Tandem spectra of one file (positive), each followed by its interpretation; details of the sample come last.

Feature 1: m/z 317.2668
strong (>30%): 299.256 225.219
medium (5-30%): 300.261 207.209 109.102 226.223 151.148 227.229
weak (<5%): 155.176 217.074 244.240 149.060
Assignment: Likely the lipid MG 15:0 (C18H36O4, [M+H]+). This scan alone may not settle the call. It comes off at 6.8 min.
Peak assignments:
  m/z 299.256 C18H35O3+ (H2O lost)
  m/z 207.209 C15H27+
  m/z 151.148 C11H19+
  m/z 109.102 C8H13+

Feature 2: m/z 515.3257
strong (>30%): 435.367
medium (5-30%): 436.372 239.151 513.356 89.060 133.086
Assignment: Best ion formula, uncertain: C24H51O9S+. This scan alone may not settle the call. It comes off at 6.9 min.
Peak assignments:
  m/z 435.367 C24H51O6+ (SO3 lost)
  m/z 133.086 C6H13O3+
  m/z 89.060 C4H9O2+
Chance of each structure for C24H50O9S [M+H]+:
  0.24 CCCCCCCCCCCCCCOCCOCCOCCOCCOCCOS(=O)(=O)O
  0.76 not listed

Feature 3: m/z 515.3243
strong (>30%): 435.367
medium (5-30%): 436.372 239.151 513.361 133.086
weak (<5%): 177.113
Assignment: Tentatively CCCCCCCCCCCCCCOCCOCCOCCOCCOCCOS(=O)(=O)O or a related isomer (C24H50O9S, [M+H]+). It comes off at 6.9 min.
Peak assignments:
  m/z 435.367 C24H51O6+ (SO3 lost)
  m/z 177.113 C8H17O4+
  m/z 133.086 C6H13O3+
Chance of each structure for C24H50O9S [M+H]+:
  0.61 CCCCCCCCCCCCCCOCCOCCOCCOCCOCCOS(=O)(=O)O
  0.39 not listed

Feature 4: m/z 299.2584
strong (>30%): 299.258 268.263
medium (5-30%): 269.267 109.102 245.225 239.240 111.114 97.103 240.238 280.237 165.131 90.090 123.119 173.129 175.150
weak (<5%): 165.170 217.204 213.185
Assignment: Best ion formula, uncertain: C18H35O3+. It comes off at 6.9 min.

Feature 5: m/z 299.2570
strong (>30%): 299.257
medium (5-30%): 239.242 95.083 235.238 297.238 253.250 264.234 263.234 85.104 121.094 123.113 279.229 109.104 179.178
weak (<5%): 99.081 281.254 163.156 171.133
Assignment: Best ion formula, uncertain: C18H35O3+. It comes off at 6.9 min.

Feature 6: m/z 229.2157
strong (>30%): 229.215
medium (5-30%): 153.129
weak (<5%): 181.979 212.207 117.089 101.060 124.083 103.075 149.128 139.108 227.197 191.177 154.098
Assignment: Ion C14H29O2+, likely [M+H]+ of C14H28O2; structure open. It comes off at 6.9 min.

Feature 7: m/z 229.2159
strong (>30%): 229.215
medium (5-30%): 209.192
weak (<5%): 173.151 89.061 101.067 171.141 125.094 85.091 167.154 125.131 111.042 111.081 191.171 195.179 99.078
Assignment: Best ion formula, uncertain: C14H29O2+. This scan alone may not settle the call. It comes off at 6.9 min.

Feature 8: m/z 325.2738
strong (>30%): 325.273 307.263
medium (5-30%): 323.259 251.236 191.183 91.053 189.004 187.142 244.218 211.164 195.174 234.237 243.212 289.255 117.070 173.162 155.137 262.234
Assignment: Best ion formula, uncertain: C20H37O3+. It comes off at 7.0 min.

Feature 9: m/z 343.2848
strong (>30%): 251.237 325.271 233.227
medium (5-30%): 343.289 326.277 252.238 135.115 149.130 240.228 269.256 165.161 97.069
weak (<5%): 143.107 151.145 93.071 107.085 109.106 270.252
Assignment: Likely the lipid MG 17:1 (C20H38O4, [M+H]+). This scan alone may not settle the call. It comes off at 7.1 min.
Peak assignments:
  m/z 325.271 C20H37O3+ (H2O lost)
  m/z 251.237 C17H31O+ (C3H8O3 lost)
  m/z 233.227 C17H29+
  m/z 143.107 C8H15O2+
  m/z 107.085 C8H11+
  m/z 93.071 C7H9+

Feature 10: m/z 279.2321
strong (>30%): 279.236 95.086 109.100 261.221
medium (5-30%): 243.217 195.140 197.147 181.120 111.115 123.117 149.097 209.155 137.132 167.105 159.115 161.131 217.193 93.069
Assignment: Neutral losses: H2O to 261.221. Tentative formulas, best first: C18H31O2+ (score 0.93, explains 52%). Assuming C18H31O2+: fragments: 261.221 C18H29O+, 167.105 C10H15O2+, 161.131 C12H17+, 149.097 C10H13O+, 137.132 C10H17+, 123.117 C9H15+, 109.100 C8H13+, 95.086 C7H11+, 93.069 C7H9+. It comes off at 7.1 min.

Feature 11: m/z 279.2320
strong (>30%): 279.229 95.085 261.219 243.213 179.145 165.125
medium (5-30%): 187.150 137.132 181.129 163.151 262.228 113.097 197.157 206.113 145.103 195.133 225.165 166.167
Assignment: Composition C18H31O2+; not identified further. It comes off at 7.1 min.

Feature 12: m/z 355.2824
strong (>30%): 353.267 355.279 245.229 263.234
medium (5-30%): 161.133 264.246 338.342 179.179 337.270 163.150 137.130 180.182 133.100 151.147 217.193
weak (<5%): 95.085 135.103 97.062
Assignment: Composition C19H40NaO4+; not identified further. This ion alone may not settle the call. It comes off at 7.1 min.

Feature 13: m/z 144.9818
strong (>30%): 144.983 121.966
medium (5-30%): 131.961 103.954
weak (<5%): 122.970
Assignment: Best ion formula, uncertain: C5H2N2NaS+. This scan alone may not settle the call. It comes off at 7.1 min.

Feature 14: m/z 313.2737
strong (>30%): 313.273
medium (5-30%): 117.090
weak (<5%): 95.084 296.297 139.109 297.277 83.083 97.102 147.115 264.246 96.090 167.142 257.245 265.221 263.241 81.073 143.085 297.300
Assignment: Best ion formula, uncertain: C19H37O3+. It comes off at 7.1 min.

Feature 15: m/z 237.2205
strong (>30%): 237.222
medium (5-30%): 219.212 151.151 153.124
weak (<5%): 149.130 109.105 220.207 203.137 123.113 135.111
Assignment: Ion C16H29O+, likely [M+H]+ of C16H28O; structure open. It comes off at 7.1 min.

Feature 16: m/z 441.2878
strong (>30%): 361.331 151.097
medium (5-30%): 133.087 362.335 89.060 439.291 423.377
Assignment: Tentatively 2-[2-(2-pentadecoxyethoxy)ethoxy]ethyl hydrogen sulfate, CCCCCCCCCCCCCCCOCCOCCOCCOS(=O)(=O)O or a related isomer (C21H44O7S, [M+H]+). It comes off at 7.2 min.
Peak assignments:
  m/z 361.331 C21H45O4+ (SO3 lost)
  m/z 151.097 C6H15O4+
  m/z 133.087 C6H13O3+
  m/z 89.060 C4H9O2+
Chance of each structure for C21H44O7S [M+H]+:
  0.60 2-[2-(2-pentadecoxyethoxy)ethoxy]ethyl hydrogen sulfate, CCCCCCCCCCCCCCCOCCOCCOCCOS(=O)(=O)O
  0.40 not listed

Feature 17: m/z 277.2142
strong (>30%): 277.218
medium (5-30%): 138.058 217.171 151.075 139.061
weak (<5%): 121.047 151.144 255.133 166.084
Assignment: Best ion formula, uncertain: C18H29O2+. This scan alone may not settle the call. It comes off at 7.2 min.

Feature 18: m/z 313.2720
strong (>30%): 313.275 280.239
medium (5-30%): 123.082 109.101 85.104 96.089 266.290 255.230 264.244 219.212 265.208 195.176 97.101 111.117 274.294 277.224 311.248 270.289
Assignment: Best ion formula, uncertain: C19H37O3+. It comes off at 7.2 min.

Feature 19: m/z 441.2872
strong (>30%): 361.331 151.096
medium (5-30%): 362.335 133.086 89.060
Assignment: Tentatively 2-[2-(2-pentadecoxyethoxy)ethoxy]ethyl hydrogen sulfate, CCCCCCCCCCCCCCCOCCOCCOCCOS(=O)(=O)O or a related isomer (C21H44O7S, [M+H]+). It comes off at 7.2 min.
Peak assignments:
  m/z 361.331 C21H45O4+ (SO3 lost)
  m/z 151.096 C6H15O4+
  m/z 133.086 C6H13O3+
  m/z 89.060 C4H9O2+
Chance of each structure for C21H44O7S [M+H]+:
  0.63 2-[2-(2-pentadecoxyethoxy)ethoxy]ethyl hydrogen sulfate, CCCCCCCCCCCCCCCOCCOCCOCCOS(=O)(=O)O
  0.37 not listed

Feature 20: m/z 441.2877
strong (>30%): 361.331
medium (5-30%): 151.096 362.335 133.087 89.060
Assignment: Tentatively 2-[2-(2-pentadecoxyethoxy)ethoxy]ethyl hydrogen sulfate, CCCCCCCCCCCCCCCOCCOCCOCCOS(=O)(=O)O or a related isomer (C21H44O7S, [M+H]+). Likely class: Organic sulfuric acids and derivatives. It comes off at 7.2 min.
Peak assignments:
  m/z 361.331 C21H45O4+ (SO3 lost)
  m/z 151.096 C6H15O4+
  m/z 133.087 C6H13O3+
  m/z 89.060 C4H9O2+
Chance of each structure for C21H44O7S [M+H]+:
  0.63 2-[2-(2-pentadecoxyethoxy)ethoxy]ethyl hydrogen sulfate, CCCCCCCCCCCCCCCOCCOCCOCCOS(=O)(=O)O
  0.37 not listed

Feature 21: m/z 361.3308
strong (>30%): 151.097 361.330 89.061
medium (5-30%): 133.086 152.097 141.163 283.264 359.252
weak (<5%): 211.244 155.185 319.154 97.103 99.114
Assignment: Tentatively 2-[2-(2-pentadecoxyethoxy)ethoxy]ethanol, CCCCCCCCCCCCCCCOCCOCCOCCO or a related isomer (C21H44O4, [M+H]+). This scan alone may not settle the call. It comes off at 7.2 min.
Peak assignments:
  m/z 361.330 precursor
  m/z 283.264 C18H35O2+ (C3H10O2 lost)
  m/z 151.097 C6H15O4+
  m/z 141.163 C10H21+
Chance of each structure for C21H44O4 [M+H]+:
  0.62 2-[2-(2-pentadecoxyethoxy)ethoxy]ethanol, CCCCCCCCCCCCCCCOCCOCCOCCO
  0.03 1-[2-[2-(2-heptoxyethoxy)ethoxy]ethoxy]octane, CCCCCCCCOCCOCCOCCOCCCCCCC
  0.35 not listed

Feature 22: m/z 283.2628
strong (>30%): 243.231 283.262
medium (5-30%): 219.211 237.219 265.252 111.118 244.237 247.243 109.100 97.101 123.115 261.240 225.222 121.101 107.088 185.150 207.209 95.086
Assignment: Composition C18H35O2+; not identified further. Likely class: Fatty Acyls. It comes off at 7.2 min.
Peak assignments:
  m/z 283.262 precursor
  m/z 265.252 C18H33O+ (H2O lost)
  m/z 247.243 C18H31+ (2 H2O lost)
  m/z 243.231 C15H31O2+ (C3H4 lost)
  m/z 237.219 C16H29O+ (C2H6O lost)
  m/z 225.222 C15H29O+ (C3H6O lost)
  m/z 219.211 C16H27+ (C2H8O2 lost)
  m/z 207.209 C15H27+ (C3H8O2 lost)
  m/z 121.101 C9H13+
  m/z 111.118 C8H15+
  m/z 109.100 C8H13+
  m/z 97.101 C7H13+
  m/z 95.086 C7H11+

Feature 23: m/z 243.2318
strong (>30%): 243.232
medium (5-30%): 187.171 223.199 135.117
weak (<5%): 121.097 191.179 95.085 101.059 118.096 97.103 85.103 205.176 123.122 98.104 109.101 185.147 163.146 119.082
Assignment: Best ion formula, uncertain: C15H31O2+. It comes off at 7.2 min.

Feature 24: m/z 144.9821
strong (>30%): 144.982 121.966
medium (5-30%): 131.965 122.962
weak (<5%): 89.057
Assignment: Best ion formula, uncertain: C5H2N2NaS+. This scan alone may not settle the call. It comes off at 7.3 min.

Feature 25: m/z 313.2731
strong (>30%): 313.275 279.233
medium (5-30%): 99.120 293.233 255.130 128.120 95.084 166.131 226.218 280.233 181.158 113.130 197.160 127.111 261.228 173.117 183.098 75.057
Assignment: Best ion formula, uncertain: C19H37O3+. It comes off at 7.3 min.

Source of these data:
Source: Homo sapiens
Instrument: maXis
Preparation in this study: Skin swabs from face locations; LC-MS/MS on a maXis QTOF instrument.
Material: facial skin swab
Treatment: Colgate facial cleanser
Time: day 14, 0 hours after use
Title: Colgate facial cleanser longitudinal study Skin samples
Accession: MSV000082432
